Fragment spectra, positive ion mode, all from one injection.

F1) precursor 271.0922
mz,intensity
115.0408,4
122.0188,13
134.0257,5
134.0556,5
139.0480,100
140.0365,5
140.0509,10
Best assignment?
Ion C11H15N2O6+, likely [M+H]+ of C11H14N2O6; structure open. Confidence 0.82. Observed at 0.5 min.
Annotated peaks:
  139.0480 = C6H7N2O2+ (loss of C5H8O4)
Structure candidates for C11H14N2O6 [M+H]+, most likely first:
  1 Beta-ribofuranosylpyridin-4-one 3-carboxamide, NC(=O)c1cn(C2OC(CO)C(O)C2O)ccc1=O: 0.13
  NC(=O)c1cccn(C2OC(CO)C(O)C2O)c1=O: 0.06
  something else: 0.81

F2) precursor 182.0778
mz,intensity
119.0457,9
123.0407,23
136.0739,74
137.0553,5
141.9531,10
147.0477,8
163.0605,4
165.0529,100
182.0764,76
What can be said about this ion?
Best ion formula, uncertain: C7H13NNaO3+. This scan alone may not settle the call. Confidence 0.79. Observed at 0.4 min.
Annotated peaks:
  182.0764 = precursor
  165.0529 = C7H10NaO3+ (loss of NH3)
  137.0553 = C6H10NaO2+ (loss of CH3NO)
  136.0739 = C6H11NNaO+ (loss of CH2O2)
  123.0407 = C5H8NaO2+ (loss of C2H5NO)
  119.0457 = C6H8NaO+ (loss of CH5NO2)

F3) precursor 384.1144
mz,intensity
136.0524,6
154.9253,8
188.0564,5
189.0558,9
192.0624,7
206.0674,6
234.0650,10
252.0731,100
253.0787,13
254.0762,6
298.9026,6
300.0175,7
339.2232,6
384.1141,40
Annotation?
[M+H]+ of C14H17N5O8, probably S-N6-succinyladenosine, O=C(O)CC(Nc1ncnc2c1ncn2C1OC(CO)C(O)C1O)C(=O)O. Confidence 0.88. Observed at 1.2 min.
Annotated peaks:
  384.1141 = precursor
  300.0175 = C8H6N5O8+ (loss of C6H12)
  252.0731 = C9H10N5O4+ (piece *n1cnc2c(NC(CC(=O)O)C(=O)O)ncnc21)
  206.0674 = C8H8N5O2+ (loss of C6H10O6)
Structure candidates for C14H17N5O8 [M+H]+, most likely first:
  S-N6-succinyladenosine, O=C(O)CC(Nc1ncnc2c1ncn2C1OC(CO)C(O)C1O)C(=O)O: 0.88
  something else: 0.12

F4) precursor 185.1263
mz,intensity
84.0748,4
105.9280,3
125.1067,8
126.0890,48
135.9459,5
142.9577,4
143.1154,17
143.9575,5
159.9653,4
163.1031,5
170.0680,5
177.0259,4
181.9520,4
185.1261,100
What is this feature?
The ion is C9H17N2O2+. This scan alone may not settle the call. Observed at 1.2 min.

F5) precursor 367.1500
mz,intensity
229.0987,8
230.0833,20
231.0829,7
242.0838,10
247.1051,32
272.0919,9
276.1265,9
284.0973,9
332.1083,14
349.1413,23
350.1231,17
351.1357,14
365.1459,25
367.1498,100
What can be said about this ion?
[M+H]+ of C17H22N2O7; best candidate, uncertain: Tryptophan 2-C-mannoside, NC(Cc1c(C2OC(CO)C(O)C(O)C2O)[nH]c2ccccc12)C(=O)O. Confidence 0.51. Observed at 0.6 min.
Annotated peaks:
  350.1231 = C17H20NO7+ (loss of NH3)
  349.1413 = C17H21N2O6+ (loss of H2O)
  332.1083 = C17H18NO6+ (loss of H2O + NH3)
  272.0919 = C15H14NO4+ (loss of C2H9NO3)
  247.1051 = C13H15N2O3+ (loss of C4H8O4)
  231.0829 = C10H15O6+ (loss of C7H8N2O)
Structure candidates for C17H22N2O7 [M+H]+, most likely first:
  Tryptophan 2-C-mannoside, NC(Cc1c(C2OC(CO)C(O)C(O)C2O)[nH]c2ccccc12)C(=O)O: 0.51
  something else: 0.49

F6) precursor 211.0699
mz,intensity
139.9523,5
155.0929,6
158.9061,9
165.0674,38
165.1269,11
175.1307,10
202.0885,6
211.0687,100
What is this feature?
The ion is C9H11N2O4+. This scan alone may not settle the call. Observed at 0.7 min.

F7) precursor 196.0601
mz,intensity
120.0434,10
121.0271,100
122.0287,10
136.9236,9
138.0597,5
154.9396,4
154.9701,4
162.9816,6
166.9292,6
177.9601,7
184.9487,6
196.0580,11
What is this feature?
Ion C9H10NO4+, likely [M+H]+ of C9H9NO4; structure open. Likely class: Benzene and substituted derivatives. This scan alone may not settle the call. Confidence 0.93. Observed at 0.9 min.
Annotated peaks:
  196.0580 = precursor
  121.0271 = C7H5O2+ (loss of C2H5NO2)
  120.0434 = C7H6NO+ (loss of C2H4O3)
Structure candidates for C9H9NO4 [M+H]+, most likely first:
  Salicyluric acid, O=C(O)CNC(=O)c1ccccc1O: 0.08
  4-Hydroxyhippuric acid, O=C(O)CNC(=O)c1ccc(O)cc1: 0.04
  m-Hydroxyhippuric acid, O=C(O)CNC(=O)c1cccc(O)c1: 0.04
  something else: 0.84

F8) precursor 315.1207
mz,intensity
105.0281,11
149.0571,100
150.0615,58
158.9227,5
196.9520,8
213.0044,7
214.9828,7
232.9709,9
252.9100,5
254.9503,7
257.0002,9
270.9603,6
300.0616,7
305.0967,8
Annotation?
Best ion formula, uncertain: C18H19O5+. This scan alone may not settle the call. Some main peaks are unassigned, so the spectrum may be mixed. Observed at 1.5 min.

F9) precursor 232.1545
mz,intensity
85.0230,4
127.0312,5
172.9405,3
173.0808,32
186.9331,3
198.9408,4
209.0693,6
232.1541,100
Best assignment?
Best ion formula, uncertain: C11H22NO4+. Confidence 0.63. Observed at 0.9 min.
Annotated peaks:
  232.1541 = precursor
  173.0808 = C8H13O4+ (loss of C3H9N)

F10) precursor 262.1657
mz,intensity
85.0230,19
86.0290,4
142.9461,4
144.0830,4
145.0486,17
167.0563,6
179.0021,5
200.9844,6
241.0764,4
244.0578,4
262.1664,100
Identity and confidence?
Best ion formula, uncertain: C12H24NO5+. This scan alone may not settle the call. Observed at 0.5 min.

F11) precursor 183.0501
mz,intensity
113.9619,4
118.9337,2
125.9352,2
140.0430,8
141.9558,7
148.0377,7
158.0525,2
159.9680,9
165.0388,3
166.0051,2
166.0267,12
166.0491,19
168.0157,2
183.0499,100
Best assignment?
Best ion formula, uncertain: C6H7N4O3+. Observed at 0.5 min.

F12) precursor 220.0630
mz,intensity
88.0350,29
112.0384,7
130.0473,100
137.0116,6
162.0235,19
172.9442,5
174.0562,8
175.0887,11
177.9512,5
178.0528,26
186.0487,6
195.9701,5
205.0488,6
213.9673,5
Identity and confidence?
The ion is C8H14NO4S+. This scan alone may not settle the call. Some main peaks are unassigned, so the spectrum may be mixed. Observed at 0.5 min.

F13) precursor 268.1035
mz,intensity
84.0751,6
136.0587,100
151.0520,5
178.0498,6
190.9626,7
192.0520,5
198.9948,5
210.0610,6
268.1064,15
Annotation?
Likely Adenosine, Nc1ncnc2c1ncn2C1OC(CO)C(O)C1O or a close isomer (C10H13N5O4, [M+H]+). This scan alone may not settle the call. Confidence 0.71. Observed at 0.4 min.
Annotated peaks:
  210.0610 = C7H8N5O3+ (loss of C3H6O)
  136.0587 = C4H10NO4+ (loss of C6H4N4)
Structure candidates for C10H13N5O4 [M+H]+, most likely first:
  Adenosine, Nc1ncnc2c1ncn2C1OC(CO)C(O)C1O: 0.44
  something else: 0.56

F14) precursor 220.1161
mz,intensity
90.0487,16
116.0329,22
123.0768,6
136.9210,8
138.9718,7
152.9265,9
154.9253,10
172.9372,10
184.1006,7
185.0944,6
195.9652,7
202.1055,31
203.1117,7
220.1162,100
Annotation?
Best ion formula, uncertain: C9H18NO5+. Observed at 0.9 min.

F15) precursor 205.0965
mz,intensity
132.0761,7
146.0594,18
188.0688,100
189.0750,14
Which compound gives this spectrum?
[M+H]+ of C11H12N2O2, probably Tryptophan, NC(Cc1c[nH]c2ccccc12)C(=O)O. Likely class: Indoles and derivatives. This scan alone may not settle the call. Confidence 0.72. Observed at 1.3 min.
Annotated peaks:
  188.0688 = C11H10NO2+ (loss of NH3)
  146.0594 = C9H8NO+ (loss of C2H5NO)
Structure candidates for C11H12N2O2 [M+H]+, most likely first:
  Tryptophan, NC(Cc1c[nH]c2ccccc12)C(=O)O: 0.72
  something else: 0.28

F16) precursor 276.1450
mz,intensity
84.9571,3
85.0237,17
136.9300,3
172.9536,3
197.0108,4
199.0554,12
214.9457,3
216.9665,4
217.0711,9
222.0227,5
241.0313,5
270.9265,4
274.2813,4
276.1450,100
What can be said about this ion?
Best ion formula, uncertain: C12H22NO6+. This scan alone may not settle the call. Observed at 0.4 min.

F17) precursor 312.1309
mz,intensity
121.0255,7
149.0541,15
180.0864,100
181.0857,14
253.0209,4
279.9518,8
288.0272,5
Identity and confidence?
[M+H]+ of C12H17N5O5; a weak lead is N2,N2-Dimethylguanosine, CN(C)c1nc2c(ncn2C2OC(CO)C(O)C2O)c(=O)[nH]1 or something close to it. Confidence 0.54. Observed at 1.2 min.
Annotated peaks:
  149.0541 = C4H9N2O4+ (loss of C8H9N3O)
  121.0255 = C2H5N2O4+ (loss of C10H13N3O)
Structure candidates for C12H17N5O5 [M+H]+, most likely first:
  N2,N2-Dimethylguanosine, CN(C)c1nc2c(ncn2C2OC(CO)C(O)C2O)c(=O)[nH]1: 0.47
  something else: 0.53

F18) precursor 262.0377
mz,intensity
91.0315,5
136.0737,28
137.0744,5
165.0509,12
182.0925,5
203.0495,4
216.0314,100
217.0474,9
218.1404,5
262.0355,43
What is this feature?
[M+H]+ of C9H11NO6S; best candidate, uncertain: tyrosine O-sulfate, NC(Cc1ccc(OS(=O)(=O)O)cc1)C(=O)O. This scan alone may not settle the call. Confidence 0.68. Observed at 0.4 min.
Annotated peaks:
  262.0355 = precursor
  216.0314 = C8H10NO4S+ (loss of CH2O2)
  136.0737 = C8H10NO+ (loss of CH2O5S)
Structure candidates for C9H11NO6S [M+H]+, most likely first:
  tyrosine O-sulfate, NC(Cc1ccc(OS(=O)(=O)O)cc1)C(=O)O: 0.68
  something else: 0.32

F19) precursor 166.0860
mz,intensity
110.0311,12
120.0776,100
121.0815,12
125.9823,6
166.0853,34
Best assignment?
Best ion formula, uncertain: C9H12NO2+. This scan alone may not settle the call. Observed at 0.7 min.

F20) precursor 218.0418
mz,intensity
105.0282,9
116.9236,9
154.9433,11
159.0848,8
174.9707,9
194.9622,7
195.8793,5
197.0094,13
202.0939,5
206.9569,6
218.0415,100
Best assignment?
The ion is C9H9NNaO4+. This ion alone may not settle the call. Observed at 1.0 min.

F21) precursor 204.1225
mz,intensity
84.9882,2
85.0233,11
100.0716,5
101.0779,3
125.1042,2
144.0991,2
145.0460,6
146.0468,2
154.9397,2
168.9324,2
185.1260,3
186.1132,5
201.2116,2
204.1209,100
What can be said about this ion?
The ion is C9H18NO4+. Observed at 0.3 min.

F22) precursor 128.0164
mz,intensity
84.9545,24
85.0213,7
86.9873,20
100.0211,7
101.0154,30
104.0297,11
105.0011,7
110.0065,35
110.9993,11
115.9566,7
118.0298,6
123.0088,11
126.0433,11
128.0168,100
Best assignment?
Best ion formula, uncertain: C5H6NOS+. Observed at 0.2 min.

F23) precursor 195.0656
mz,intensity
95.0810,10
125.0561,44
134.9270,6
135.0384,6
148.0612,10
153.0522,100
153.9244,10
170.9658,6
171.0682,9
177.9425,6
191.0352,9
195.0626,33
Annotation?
The ion is C10H11O4+. This scan alone may not settle the call. Some main peaks are unassigned, so the spectrum may be mixed. Observed at 2.0 min.

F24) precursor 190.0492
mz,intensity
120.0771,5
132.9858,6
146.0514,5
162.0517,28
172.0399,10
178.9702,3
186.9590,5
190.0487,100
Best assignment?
The ion is C10H8NO3+. This scan alone may not settle the call. Observed at 2.0 min.

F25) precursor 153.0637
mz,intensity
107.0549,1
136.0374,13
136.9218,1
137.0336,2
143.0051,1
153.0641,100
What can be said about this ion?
Best ion formula, uncertain: C5H10N2NaO2+. This scan alone may not settle the call. Confidence 0.80. Observed at 0.4 min.
Annotated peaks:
  153.0641 = precursor
  136.0374 = C5H7NNaO2+ (loss of NH3)

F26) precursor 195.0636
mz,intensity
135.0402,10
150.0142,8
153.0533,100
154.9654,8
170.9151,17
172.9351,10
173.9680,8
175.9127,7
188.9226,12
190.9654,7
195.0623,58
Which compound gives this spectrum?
[M+H]+ of C10H10O4; a weak lead is Vanillin acetate, COc1cc(C=O)ccc1OC(C)=O or something close to it. This scan alone may not settle the call. Confidence 0.65. Observed at 1.3 min.
Annotated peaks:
  195.0623 = precursor
  153.0533 = C8H9O3+ (loss of C2H2O)
Structure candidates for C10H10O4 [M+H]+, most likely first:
  Vanillin acetate, COc1cc(C=O)ccc1OC(C)=O: 0.28
  something else: 0.72

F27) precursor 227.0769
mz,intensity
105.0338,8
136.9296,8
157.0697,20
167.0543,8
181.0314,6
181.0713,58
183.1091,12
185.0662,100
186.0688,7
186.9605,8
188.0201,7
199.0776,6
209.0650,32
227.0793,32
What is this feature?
[M+H]+ of C8H10N4O4, probably 5-Acetylamino-6-formylamino-3-methyluracil, CC(=O)Nc1c(NC=O)[nH]c(=O)n(C)c1=O. Likely class: Organonitrogen compounds. Confidence 0.77. Observed at 0.4 min.
Annotated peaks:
  209.0650 = C8H9N4O3+ (loss of H2O)
  185.0662 = C6H9N4O3+ (loss of C2H2O)
  181.0713 = C7H9N4O2+ (loss of CH2O2)
  167.0543 = C6H7N4O2+ (loss of C2H4O2)
  157.0697 = C5H9N4O2+ (loss of C3H2O2)
Structure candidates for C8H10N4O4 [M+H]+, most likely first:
  5-Acetylamino-6-formylamino-3-methyluracil, CC(=O)Nc1c(NC=O)[nH]c(=O)n(C)c1=O: 0.77
  something else: 0.23

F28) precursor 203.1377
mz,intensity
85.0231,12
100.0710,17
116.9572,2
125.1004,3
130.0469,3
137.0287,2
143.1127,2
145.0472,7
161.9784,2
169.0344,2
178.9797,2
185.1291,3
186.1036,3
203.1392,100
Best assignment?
Ion C9H19N2O3+, likely [M+H]+ of C9H18N2O3; structure open. Observed at 0.3 min.

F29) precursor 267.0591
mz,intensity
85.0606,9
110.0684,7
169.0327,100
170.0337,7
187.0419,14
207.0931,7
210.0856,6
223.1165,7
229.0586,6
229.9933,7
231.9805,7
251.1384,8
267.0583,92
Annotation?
[M+Na]+ of C9H12N2O6, probably Pseudouridine, O=c1[nH]cc(C2OC(CO)C(O)C2O)c(=O)[nH]1. This ion alone may not settle the call. Confidence 0.81. Observed at 0.3 min.

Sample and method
Organism: Homo sapiens
MS platform: maXis
Study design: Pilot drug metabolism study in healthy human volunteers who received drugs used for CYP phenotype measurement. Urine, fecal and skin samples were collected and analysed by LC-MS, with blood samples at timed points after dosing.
Material: urine
Clinical group: healthy
Title: DrugMetabolism
MassIVE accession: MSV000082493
